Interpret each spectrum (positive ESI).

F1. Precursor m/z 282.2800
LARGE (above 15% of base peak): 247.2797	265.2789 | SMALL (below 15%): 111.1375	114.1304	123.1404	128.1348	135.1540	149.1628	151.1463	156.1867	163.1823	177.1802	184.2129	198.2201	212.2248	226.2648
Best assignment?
Tentatively the lipid FA 18:1 amide (C18H35NO, [M+H]+). A better scan would help confirm this. Retention 568 s.

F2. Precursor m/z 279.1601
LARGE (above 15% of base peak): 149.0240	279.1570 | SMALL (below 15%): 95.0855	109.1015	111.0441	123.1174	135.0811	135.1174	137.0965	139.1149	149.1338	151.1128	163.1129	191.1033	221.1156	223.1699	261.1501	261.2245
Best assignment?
C16H23O4+; most likely C16H22O4 as [M+H]+. No structure assigned. Retention 574 s.
Assigned peaks: 279.1570 C16H23O4+ precursor; 223.1699 C14H23O2+ (loss of C2O2); 149.0240 C8H5O3+; 137.0965 C9H13O+; 123.1174 C9H15+; 109.1015 C8H13+; 95.0855 C7H11+
Candidates for C16H22O4 [M+H]+, with the chance of each: 0.30 Dibutyl phthalate, CCCCOC(=O)c1ccccc1C(=O)OCCCC; 0.07 Diisobutyl phthalate, CC(C)COC(=O)c1ccccc1C(=O)OCC(C)C; 0.05 MEHP, CCCCC(CC)COC(=O)c1ccccc1C(=O)O; 0.58 none of these

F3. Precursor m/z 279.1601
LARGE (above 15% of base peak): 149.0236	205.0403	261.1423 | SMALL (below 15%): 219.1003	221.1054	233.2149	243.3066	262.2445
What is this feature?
Composition C16H23O4+; not identified further. A better scan would help confirm this. Much of the strong signal is not assigned to this ion. Retention 574 s.

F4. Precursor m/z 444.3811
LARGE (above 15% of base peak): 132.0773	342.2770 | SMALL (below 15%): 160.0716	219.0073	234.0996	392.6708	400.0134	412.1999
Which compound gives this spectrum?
Best ion formula, uncertain: C24H50N3O4+. A better scan would help confirm this. Retention 576 s.
Assigned peaks: 342.2770 C18H36N3O3+; 160.0716 C5H10N3O3+; 132.0773 C4H10N3O2+

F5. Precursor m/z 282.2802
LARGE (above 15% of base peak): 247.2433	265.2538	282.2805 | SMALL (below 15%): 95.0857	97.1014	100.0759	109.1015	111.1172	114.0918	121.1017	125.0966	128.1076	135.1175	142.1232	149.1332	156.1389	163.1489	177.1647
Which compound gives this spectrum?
Tentatively the lipid FA 18:1 amide (C18H35NO, [M+H]+). Retention 580 s.
Assigned peaks: 282.2805 C18H36NO+ precursor; 265.2538 C18H33O+ (loss of NH3); 247.2433 C18H31+ (loss of H2O + NH3); 156.1389 C9H18NO+; 149.1332 C11H17+; 142.1232 C8H16NO+; 135.1175 C10H15+; 128.1076 C7H14NO+; 125.0966 C8H13O+; 121.1017 C9H13+; 114.0918 C6H12NO+; 111.1172 C8H15+; 109.1015 C8H13+; 100.0759 C5H10NO+; 97.1014 C7H13+; 95.0857 C7H11+

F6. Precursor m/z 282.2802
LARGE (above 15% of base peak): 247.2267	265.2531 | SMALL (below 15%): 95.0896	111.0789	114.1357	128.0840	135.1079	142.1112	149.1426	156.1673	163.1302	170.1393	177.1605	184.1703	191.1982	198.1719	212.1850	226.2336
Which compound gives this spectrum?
Best ion formula, uncertain: C18H36NO+. Retention 581 s.
Assigned peaks: 265.2531 C18H33O+ (loss of NH3)

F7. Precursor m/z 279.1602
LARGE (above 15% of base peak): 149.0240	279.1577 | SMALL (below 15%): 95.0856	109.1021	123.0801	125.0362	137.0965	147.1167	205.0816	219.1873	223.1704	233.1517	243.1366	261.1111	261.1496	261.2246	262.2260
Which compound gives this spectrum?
C16H23O4+; most likely C16H22O4 as [M+H]+. No structure assigned. Likely class: Benzene and substituted derivatives. Retention 581 s.
Assigned peaks: 279.1577 C16H23O4+ precursor; 261.1496 C16H21O3+ (loss of H2O); 223.1704 C14H23O2+ (loss of C2O2); 149.0240 C8H5O3+; 137.0965 C9H13O+; 109.1021 C8H13+; 95.0856 C7H11+
Candidates for C16H22O4 [M+H]+, with the chance of each: 0.30 Dibutyl phthalate, CCCCOC(=O)c1ccccc1C(=O)OCCCC; 0.07 Diisobutyl phthalate, CC(C)COC(=O)c1ccccc1C(=O)OCC(C)C; 0.05 MEHP, CCCCC(CC)COC(=O)c1ccccc1C(=O)O; 0.58 none of these

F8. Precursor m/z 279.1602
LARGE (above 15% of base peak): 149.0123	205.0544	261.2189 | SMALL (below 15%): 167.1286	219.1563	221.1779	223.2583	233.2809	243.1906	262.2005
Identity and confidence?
Composition C16H23O4+; not identified further. A better scan would help confirm this. Much of the strong signal is not assigned to this ion. Retention 581 s.

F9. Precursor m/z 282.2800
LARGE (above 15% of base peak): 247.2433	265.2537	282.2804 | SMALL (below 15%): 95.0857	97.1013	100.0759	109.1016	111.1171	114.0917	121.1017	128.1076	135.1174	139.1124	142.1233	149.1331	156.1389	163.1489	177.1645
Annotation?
Tentatively the lipid FA 18:1 amide (C18H35NO, [M+H]+). Retention 589 s.
Assigned peaks: 282.2804 C18H36NO+ precursor; 265.2537 C18H33O+ (loss of NH3); 247.2433 C18H31+ (loss of H2O + NH3); 156.1389 C9H18NO+; 149.1331 C11H17+; 142.1233 C8H16NO+; 139.1124 C9H15O+; 135.1174 C10H15+; 128.1076 C7H14NO+; 121.1017 C9H13+; 114.0917 C6H12NO+; 111.1171 C8H15+; 109.1016 C8H13+; 100.0759 C5H10NO+; 97.1013 C7H13+; 95.0857 C7H11+

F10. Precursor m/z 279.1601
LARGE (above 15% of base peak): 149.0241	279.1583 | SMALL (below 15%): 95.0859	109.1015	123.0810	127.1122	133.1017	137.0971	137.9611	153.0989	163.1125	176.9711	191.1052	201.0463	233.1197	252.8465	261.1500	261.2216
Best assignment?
C16H23O4+; most likely C16H22O4 as [M+H]+. No structure assigned. Likely class: Benzene and substituted derivatives. Retention 591 s.
Assigned peaks: 279.1583 C16H23O4+ precursor; 261.1500 C16H21O3+ (loss of H2O); 149.0241 C8H5O3+; 137.0971 C9H13O+; 123.0810 C8H11O+; 109.1015 C8H13+; 95.0859 C7H11+
Candidates for C16H22O4 [M+H]+, with the chance of each: 0.30 Dibutyl phthalate, CCCCOC(=O)c1ccccc1C(=O)OCCCC; 0.07 Diisobutyl phthalate, CC(C)COC(=O)c1ccccc1C(=O)OCC(C)C; 0.05 MEHP, CCCCC(CC)COC(=O)c1ccccc1C(=O)O; 0.58 none of these

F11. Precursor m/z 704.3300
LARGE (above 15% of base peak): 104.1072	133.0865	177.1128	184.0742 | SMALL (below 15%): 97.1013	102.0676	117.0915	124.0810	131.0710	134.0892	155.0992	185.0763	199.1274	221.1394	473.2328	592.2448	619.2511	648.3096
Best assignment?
By mass alone: 104.1072 C5H14NO+, 97.1013 C7H13+. Often a marker: 104.1072 (choline); isomers are possible. Retention 598 s.

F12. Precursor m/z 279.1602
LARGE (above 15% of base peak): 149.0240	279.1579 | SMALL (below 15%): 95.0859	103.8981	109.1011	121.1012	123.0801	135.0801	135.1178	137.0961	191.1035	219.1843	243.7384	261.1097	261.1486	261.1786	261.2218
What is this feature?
Tentatively Dibutyl phthalate, CCCCOC(=O)c1ccccc1C(=O)OCCCC or a related isomer (C16H22O4, [M+H]+). Likely class: Benzene and substituted derivatives. Retention 605 s.
Assigned peaks: 279.1579 C16H23O4+ precursor; 149.0240 C8H5O3+; 137.0961 C9H13O+; 109.1011 C8H13+
Candidates for C16H22O4 [M+H]+, with the chance of each: 0.50 Dibutyl phthalate, CCCCOC(=O)c1ccccc1C(=O)OCCCC; 0.07 Diisobutyl phthalate, CC(C)COC(=O)c1ccccc1C(=O)OCC(C)C; 0.05 MEHP, CCCCC(CC)COC(=O)c1ccccc1C(=O)O; 0.38 none of these

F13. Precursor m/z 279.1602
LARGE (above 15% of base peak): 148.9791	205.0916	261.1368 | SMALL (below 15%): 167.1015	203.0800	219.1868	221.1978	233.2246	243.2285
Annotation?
Best ion formula, uncertain: C16H23O4+. A better scan would help confirm this. Much of the strong signal is not assigned to this ion. Retention 606 s.

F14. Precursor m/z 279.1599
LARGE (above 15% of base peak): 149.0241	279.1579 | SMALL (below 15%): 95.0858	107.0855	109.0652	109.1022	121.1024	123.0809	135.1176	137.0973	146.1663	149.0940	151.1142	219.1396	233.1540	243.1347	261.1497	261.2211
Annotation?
Tentatively Dibutyl phthalate, CCCCOC(=O)c1ccccc1C(=O)OCCCC or a related isomer (C16H22O4, [M+H]+). Likely class: Benzene and substituted derivatives. Retention 615 s.
Assigned peaks: 279.1579 C16H23O4+ precursor; 149.0241 C8H5O3+; 109.1022 C8H13+
Candidates for C16H22O4 [M+H]+, with the chance of each: 0.50 Dibutyl phthalate, CCCCOC(=O)c1ccccc1C(=O)OCCCC; 0.07 Diisobutyl phthalate, CC(C)COC(=O)c1ccccc1C(=O)OCC(C)C; 0.05 MEHP, CCCCC(CC)COC(=O)c1ccccc1C(=O)O; 0.38 none of these

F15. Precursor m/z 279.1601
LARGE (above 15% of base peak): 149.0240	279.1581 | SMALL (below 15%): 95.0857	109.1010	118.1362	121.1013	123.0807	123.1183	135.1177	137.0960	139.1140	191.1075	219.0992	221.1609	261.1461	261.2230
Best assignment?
Tentatively Dibutyl phthalate, CCCCOC(=O)c1ccccc1C(=O)OCCCC or a related isomer (C16H22O4, [M+H]+). Likely class: Benzene and substituted derivatives. Retention 624 s.
Assigned peaks: 279.1581 C16H23O4+ precursor; 149.0240 C8H5O3+; 137.0960 C9H13O+; 123.0807 C8H11O+; 109.1010 C8H13+
Candidates for C16H22O4 [M+H]+, with the chance of each: 0.50 Dibutyl phthalate, CCCCOC(=O)c1ccccc1C(=O)OCCCC; 0.07 Diisobutyl phthalate, CC(C)COC(=O)c1ccccc1C(=O)OCC(C)C; 0.05 MEHP, CCCCC(CC)COC(=O)c1ccccc1C(=O)O; 0.38 none of these

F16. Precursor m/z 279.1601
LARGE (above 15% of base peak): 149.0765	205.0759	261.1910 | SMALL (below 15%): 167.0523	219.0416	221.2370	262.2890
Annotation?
Best ion formula, uncertain: C16H23O4+. A better scan would help confirm this. Much of the strong signal is not assigned to this ion. Retention 625 s.

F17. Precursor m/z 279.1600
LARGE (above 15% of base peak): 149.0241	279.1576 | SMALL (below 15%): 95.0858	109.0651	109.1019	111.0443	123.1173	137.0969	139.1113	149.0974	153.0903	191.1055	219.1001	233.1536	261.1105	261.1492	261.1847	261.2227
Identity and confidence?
Tentatively Dibutyl phthalate, CCCCOC(=O)c1ccccc1C(=O)OCCCC or a related isomer (C16H22O4, [M+H]+). Likely class: Benzene and substituted derivatives. Retention 635 s.
Assigned peaks: 279.1576 C16H23O4+ precursor; 149.0241 C8H5O3+; 109.1019 C8H13+
Candidates for C16H22O4 [M+H]+, with the chance of each: 0.50 Dibutyl phthalate, CCCCOC(=O)c1ccccc1C(=O)OCCCC; 0.07 Diisobutyl phthalate, CC(C)COC(=O)c1ccccc1C(=O)OCC(C)C; 0.05 MEHP, CCCCC(CC)COC(=O)c1ccccc1C(=O)O; 0.38 none of these

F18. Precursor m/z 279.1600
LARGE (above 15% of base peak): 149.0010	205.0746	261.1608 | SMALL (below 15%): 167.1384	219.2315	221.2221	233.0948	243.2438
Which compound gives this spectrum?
Composition C16H23O4+; not identified further. A better scan would help confirm this. Much of the strong signal is not assigned to this ion. Retention 636 s.

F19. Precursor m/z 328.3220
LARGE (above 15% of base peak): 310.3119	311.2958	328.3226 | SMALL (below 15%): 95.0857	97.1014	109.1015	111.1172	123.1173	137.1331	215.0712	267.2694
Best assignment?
[M+H]+ of C20H41NO2; probably NAE 18:0, CCCCCCCCCCCCCCCCCC(=O)NCCO or a near isomer. Retention 639 s.
Assigned peaks: 328.3226 C20H42NO2+ precursor; 311.2958 C20H39O2+ (loss of NH3); 310.3119 C20H40NO+ (loss of H2O); 267.2694 C18H35O+ (loss of C2H7NO); 123.1173 C9H15+; 111.1172 C8H15+; 109.1015 C8H13+; 97.1014 C7H13+; 95.0857 C7H11+
Candidates for C20H41NO2 [M+H]+, with the chance of each: 0.70 NAE 18:0, CCCCCCCCCCCCCCCCCC(=O)NCCO; 0.30 none of these

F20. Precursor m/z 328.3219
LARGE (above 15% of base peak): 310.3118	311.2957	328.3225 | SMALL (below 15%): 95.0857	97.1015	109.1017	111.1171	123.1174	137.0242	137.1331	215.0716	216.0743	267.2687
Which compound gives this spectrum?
[M+H]+ of C20H41NO2; probably NAE 18:0, CCCCCCCCCCCCCCCCCC(=O)NCCO or a near isomer. Likely class: Organonitrogen compounds. Retention 652 s.
Assigned peaks: 328.3225 C20H42NO2+ precursor; 311.2957 C20H39O2+ (loss of NH3); 310.3118 C20H40NO+ (loss of H2O); 267.2687 C18H35O+ (loss of C2H7NO); 123.1174 C9H15+; 109.1017 C8H13+; 97.1015 C7H13+; 95.0857 C7H11+
Candidates for C20H41NO2 [M+H]+, with the chance of each: 0.70 NAE 18:0, CCCCCCCCCCCCCCCCCC(=O)NCCO; 0.30 none of these

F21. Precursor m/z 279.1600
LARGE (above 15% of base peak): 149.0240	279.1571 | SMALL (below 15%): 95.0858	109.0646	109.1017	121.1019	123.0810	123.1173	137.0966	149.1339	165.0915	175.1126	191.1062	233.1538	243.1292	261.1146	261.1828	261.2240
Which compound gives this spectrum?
C16H23O4+; most likely C16H22O4 as [M+H]+. No structure assigned. Likely class: Benzene and substituted derivatives. Retention 660 s.
Assigned peaks: 279.1571 C16H23O4+ precursor; 191.1062 C12H15O2+ (loss of C4H8O2); 149.0240 C8H5O3+; 137.0966 C9H13O+; 109.1017 C8H13+
Candidates for C16H22O4 [M+H]+, with the chance of each: 0.30 Dibutyl phthalate, CCCCOC(=O)c1ccccc1C(=O)OCCCC; 0.07 Diisobutyl phthalate, CC(C)COC(=O)c1ccccc1C(=O)OCC(C)C; 0.05 MEHP, CCCCC(CC)COC(=O)c1ccccc1C(=O)O; 0.58 none of these

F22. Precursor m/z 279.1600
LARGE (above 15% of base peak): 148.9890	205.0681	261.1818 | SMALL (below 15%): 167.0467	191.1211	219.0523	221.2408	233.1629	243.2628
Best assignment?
Composition C16H23O4+; not identified further. A better scan would help confirm this. Much of the strong signal is not assigned to this ion. Retention 661 s.

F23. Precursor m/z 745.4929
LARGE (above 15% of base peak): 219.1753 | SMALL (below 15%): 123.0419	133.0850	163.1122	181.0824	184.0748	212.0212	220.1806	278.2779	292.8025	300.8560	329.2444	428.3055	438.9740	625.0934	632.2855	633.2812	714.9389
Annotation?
Best ion formula, uncertain: C44H65N4O6+. Another ion of the same compound would help confirm this. Retention 662 s.
Assigned peaks: 329.2444 C17H33N2O4+; 219.1753 C15H23O+; 163.1122 C11H15O+

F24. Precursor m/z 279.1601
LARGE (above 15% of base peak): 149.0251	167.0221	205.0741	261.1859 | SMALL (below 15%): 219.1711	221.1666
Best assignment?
Composition C16H23O4+; not identified further. A better scan would help confirm this. Much of the strong signal is not assigned to this ion. Retention 670 s.

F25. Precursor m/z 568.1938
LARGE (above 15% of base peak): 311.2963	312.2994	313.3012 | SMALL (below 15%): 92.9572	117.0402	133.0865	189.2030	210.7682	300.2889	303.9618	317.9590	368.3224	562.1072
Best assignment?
Likely siloxane background ion. A better scan would help confirm this. Retention 670 s.

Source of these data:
Acquired on: LTQ Velos ETD
Run type: pooled QC
Method: LC-MS/MS lipidomics, positive mode
Project: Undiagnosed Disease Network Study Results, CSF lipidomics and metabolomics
